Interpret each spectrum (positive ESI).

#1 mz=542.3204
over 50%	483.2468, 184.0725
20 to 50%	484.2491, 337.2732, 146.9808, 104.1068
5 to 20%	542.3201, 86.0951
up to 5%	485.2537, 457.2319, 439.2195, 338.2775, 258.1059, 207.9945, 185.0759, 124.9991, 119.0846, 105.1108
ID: C26H50NNaO7P+; most likely C26H50NO7P as [M+Na]+. No structure assigned. Class: Glycerophospholipids. tR 6.5 min.
Fragment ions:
104.1068: C5H14NO+
146.9808: C2H5NaO4P+
337.2732: C21H37O3+
439.2195: C21H37NaO6P+
483.2468: C23H41NaO7P+
542.3201: C26H50NNaO7P+ (precursor)

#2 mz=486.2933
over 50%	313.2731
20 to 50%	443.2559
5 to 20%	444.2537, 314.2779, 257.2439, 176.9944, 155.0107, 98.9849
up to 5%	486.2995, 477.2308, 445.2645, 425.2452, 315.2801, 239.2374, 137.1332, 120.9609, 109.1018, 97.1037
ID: A weak lead: LPE O-18:2, C23H46NO6P, [M+Na]+. A better scan would help confirm this. tR 7.1 min.
Fragment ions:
313.2731: C19H37O3+
486.2995: C23H46NNaO6P+ (precursor)

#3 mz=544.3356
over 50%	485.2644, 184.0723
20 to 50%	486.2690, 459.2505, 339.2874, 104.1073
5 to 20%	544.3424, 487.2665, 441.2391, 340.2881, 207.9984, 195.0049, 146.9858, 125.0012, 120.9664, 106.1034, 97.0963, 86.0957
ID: C26H52NNaO7P+; most likely C26H52NO7P as [M+Na]+. No structure assigned. Class: Glycerophospholipids. tR 7.0 min.
Fragment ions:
86.0957: C5H12N+
104.1073: C5H14NO+
207.9984: C3H8NNaO6P+
485.2644: C23H43NaO7P+
544.3424: C26H52NNaO7P+ (precursor)

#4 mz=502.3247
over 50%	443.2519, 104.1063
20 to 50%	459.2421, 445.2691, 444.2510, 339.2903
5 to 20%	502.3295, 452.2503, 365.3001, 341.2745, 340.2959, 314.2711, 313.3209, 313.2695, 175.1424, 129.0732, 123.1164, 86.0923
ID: A weak lead: LPC O-16:1, C24H50NO6P, [M+Na]+. tR 6.9 min.
Fragment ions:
104.1063: C5H14NO+
123.1164: C9H15+
443.2519: C21H41NaO6P+
445.2691: C21H43NaO6P+
502.3295: C24H50NNaO6P+ (precursor)

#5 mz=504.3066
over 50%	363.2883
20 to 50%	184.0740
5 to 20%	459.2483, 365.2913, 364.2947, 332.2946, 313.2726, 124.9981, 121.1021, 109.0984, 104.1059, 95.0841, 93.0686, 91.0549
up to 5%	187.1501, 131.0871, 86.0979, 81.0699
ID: Composition C25H47NO7P+; not identified further. A better scan would help confirm this. tR 6.6 min.
Fragment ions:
81.0699: C6H9+
91.0549: C7H7+
104.1059: C5H14NO+
313.2726: C19H37O3+
332.2946: C22H38NO+
363.2883: C23H39O3+
459.2483: C23H40O7P+

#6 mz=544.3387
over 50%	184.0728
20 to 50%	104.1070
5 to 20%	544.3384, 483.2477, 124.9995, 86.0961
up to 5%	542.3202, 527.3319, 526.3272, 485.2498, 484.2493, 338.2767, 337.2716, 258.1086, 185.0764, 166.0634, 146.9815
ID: Likely the lipid LPC 20:4 (C28H50NO7P, [M+H]+). tR 6.5 min.
Fragment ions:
86.0961: C5H12N+
104.1070: C5H14NO+
124.9995: C2H6O4P+
184.0728: C5H15NO4P+
544.3384: C28H51NO7P+ (precursor)

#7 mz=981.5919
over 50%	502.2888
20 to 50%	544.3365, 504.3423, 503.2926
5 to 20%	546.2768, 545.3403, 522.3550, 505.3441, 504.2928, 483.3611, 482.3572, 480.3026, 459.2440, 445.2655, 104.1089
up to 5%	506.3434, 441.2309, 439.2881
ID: A weak lead: LPE 18:1, C23H46NO7P, [2M+Na]+. Another ion of the same compound would help confirm this. tR 6.9 min.
Fragment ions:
502.2888: C23H46NNaO7P+

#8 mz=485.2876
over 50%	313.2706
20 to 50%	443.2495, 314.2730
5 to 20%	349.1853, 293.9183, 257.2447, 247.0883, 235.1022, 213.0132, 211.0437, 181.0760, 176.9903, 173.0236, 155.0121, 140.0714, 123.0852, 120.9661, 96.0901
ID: Tentative composition C22H46O9P+. tR 7.1 min.

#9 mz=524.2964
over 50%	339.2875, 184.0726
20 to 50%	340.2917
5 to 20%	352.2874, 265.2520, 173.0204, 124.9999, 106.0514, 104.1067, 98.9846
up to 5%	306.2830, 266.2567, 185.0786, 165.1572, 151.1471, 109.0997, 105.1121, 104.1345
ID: A weak lead: LPS 18:1, C24H46NO9P, [M+H]+. tR 7.1 min.
Fragment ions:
98.9846: H4O4P+
104.1067: C5H14NO+
124.9999: C2H6O4P+
173.0204: C3H10O6P+
184.0726: C5H15NO4P+
265.2520: C18H33O+
339.2875: C21H39O3+

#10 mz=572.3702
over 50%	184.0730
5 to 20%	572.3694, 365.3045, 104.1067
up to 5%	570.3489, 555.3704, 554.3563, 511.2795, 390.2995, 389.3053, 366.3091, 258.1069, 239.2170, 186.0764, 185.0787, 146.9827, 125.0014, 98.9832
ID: A weak lead: LPC 22:4, C30H54NO7P, [M+H]+. tR 7.0 min.
Fragment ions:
104.1067: C5H14NO+
184.0730: C5H15NO4P+
365.3045: C23H41O3+
572.3694: C30H55NO7P+ (precursor)

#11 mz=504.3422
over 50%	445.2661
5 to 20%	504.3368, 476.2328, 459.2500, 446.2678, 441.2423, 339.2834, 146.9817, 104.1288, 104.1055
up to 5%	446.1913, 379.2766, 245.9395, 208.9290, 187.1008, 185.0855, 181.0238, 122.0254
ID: Composition C24H52NNaO6P+; not identified further. A better scan would help confirm this. tR 6.9 min.

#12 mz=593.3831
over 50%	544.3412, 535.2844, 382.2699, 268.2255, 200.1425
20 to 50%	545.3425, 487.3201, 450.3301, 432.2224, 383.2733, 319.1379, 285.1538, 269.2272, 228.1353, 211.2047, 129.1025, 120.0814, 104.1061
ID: Small ions: 129.1025 C6H13N2O+, 104.1061 C5H14NO+. Often a marker: 104.1061 (choline); isomers are possible. tR 7.0 min.

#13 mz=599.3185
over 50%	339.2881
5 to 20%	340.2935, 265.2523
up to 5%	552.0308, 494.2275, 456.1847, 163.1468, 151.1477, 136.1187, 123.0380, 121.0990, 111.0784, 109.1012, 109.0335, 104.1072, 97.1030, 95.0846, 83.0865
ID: Likely the lipid LPI 18:1 (C27H51O12P, [M+H]+). tR 6.7 min.
Fragment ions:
109.1012: C8H13+
163.1468: C12H19+
265.2523: C18H33O+
339.2881: C21H39O3+

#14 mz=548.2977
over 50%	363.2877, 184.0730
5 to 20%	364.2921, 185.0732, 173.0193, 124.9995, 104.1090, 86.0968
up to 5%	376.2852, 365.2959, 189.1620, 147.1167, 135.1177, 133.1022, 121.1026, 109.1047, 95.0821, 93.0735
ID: Likely the lipid LPS 20:3 (C26H46NO9P, [M+H]+). tR 6.6 min.
Fragment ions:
86.0968: C5H12N+
124.9995: C2H6O4P+
147.1167: C11H15+
184.0730: C5H15NO4P+
363.2877: C23H39O3+

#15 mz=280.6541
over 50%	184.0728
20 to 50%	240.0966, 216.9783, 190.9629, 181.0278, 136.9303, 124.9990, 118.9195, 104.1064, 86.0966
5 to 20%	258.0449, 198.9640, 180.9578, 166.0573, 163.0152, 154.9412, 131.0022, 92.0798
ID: No confident match or formula. tR 6.8 min.

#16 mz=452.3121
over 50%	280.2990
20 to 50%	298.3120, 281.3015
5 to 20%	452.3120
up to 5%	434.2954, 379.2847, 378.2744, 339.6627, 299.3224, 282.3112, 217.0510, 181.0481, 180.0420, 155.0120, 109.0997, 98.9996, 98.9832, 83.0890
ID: Tentative composition C22H47NO6P+. A better scan would help confirm this. tR 7.1 min.
Fragment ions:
280.2990: C19H38N+
452.3120: C22H47NO6P+ (precursor)

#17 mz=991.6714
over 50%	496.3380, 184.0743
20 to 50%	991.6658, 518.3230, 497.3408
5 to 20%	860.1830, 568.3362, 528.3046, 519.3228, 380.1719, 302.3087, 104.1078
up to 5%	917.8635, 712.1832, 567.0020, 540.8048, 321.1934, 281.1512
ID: Composition C48H101N2O14P2+; not identified further. A better scan would help confirm this. tR 6.6 min.
Fragment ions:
184.0743: C12H10NO+
281.1512: C12H26O5P+
321.1934: C14H30N2O4P+
496.3380: C24H51NO7P+
518.3230: C26H49NO7P+
568.3362: C23H56NO10P2+
991.6658: C48H101N2O14P2+ (precursor)

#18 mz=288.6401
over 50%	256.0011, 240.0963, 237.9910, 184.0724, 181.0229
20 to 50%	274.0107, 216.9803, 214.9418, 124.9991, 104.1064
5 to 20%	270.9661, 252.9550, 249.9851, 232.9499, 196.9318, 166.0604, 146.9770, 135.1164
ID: Unassigned. tR 6.8 min.

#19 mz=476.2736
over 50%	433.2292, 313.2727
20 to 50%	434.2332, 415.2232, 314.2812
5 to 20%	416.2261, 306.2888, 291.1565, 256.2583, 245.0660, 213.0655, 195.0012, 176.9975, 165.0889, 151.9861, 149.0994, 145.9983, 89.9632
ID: Composition C21H44NNaO7P+; not identified further. tR 6.7 min.

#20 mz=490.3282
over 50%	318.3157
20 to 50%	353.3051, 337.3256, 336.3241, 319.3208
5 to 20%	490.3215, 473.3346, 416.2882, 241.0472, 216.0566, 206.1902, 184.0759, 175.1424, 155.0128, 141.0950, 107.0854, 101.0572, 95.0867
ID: C25H49NO6P+; most likely C25H48NO6P as [M+H]+. No structure assigned. Class: Glycerophospholipids. tR 7.2 min.
Fragment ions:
107.0854: C8H11+
184.0759: C12H10NO+
206.1902: C14H24N+
318.3157: C22H40N+
336.3241: C22H42NO+
353.3051: C22H41O3+
Structure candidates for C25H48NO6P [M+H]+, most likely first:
CCC=CCC=CCC=CCCCCCCCCCCNCCOP(=O)(O)OCC(O)CO (in silico) (0.06)
CCCCCCCCC=CCCCCCCCCC#COCC(O)COP(=O)(O)OCCN (0.04)
not listed (0.90)

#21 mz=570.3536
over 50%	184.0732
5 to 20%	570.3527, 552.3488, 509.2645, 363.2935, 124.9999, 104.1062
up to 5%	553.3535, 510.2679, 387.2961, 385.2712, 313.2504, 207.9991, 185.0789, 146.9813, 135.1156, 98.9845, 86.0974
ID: Likely the lipid LPC 22:5 (C30H52NO7P, [M+H]+). tR 6.7 min.
Fragment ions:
104.1062: C5H14NO+
124.9999: C2H6O4P+
184.0732: C5H15NO4P+
570.3527: C30H53NO7P+ (precursor)

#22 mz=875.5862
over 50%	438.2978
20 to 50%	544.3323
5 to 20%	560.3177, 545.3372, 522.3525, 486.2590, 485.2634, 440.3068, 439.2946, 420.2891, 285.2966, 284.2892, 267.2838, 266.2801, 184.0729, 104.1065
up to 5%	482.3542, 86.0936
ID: Tentative composition C42H89N2O12P2+. tR 6.9 min.
Fragment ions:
104.1065: C5H14NO+
184.0729: C5H15NO4P+
420.2891: C28H38NO2+
522.3525: C26H53NO7P+

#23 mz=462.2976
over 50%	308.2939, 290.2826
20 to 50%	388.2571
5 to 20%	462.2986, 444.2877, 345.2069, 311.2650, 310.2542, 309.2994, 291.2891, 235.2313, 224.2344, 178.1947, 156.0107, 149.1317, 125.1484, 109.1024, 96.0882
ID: C23H45NO6P+; most likely C23H44NO6P as [M+H]+. No structure assigned. A better scan would help confirm this. tR 6.6 min.
Fragment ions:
149.1317: C11H17+
290.2826: C20H36N+
308.2939: C20H38NO+
444.2877: C23H43NO5P+
462.2986: C23H45NO6P+ (precursor)

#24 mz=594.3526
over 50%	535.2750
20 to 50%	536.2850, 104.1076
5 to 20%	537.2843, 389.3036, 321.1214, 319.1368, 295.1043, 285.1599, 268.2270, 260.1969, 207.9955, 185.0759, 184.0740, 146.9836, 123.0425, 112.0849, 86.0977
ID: Tentative composition C30H54NNaO7P+. tR 7.0 min.

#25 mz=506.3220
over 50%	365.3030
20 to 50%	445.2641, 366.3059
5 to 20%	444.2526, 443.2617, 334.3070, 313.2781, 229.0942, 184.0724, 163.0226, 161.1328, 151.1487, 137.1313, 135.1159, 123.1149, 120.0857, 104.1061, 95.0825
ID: Tentative composition C25H49NO7P+. Class: Glycerophospholipids. tR 6.9 min.
Fragment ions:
104.1061: C5H14NO+
135.1159: C10H15+
137.1313: C10H17+
151.1487: C11H19+
161.1328: C12H17+
184.0724: C5H15NO4P+
365.3030: C23H41O3+

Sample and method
Species: Homo sapiens
Acquired on: maXis
Sample: extract: ethyl acetate and methanol; method: Bruker maXis Impact II, C18 reversed-phase LC-MS/MS; material: sputum; clinical group: cystic fibrosis
Data set: Longitudinal CF Sputum Samples
MassIVE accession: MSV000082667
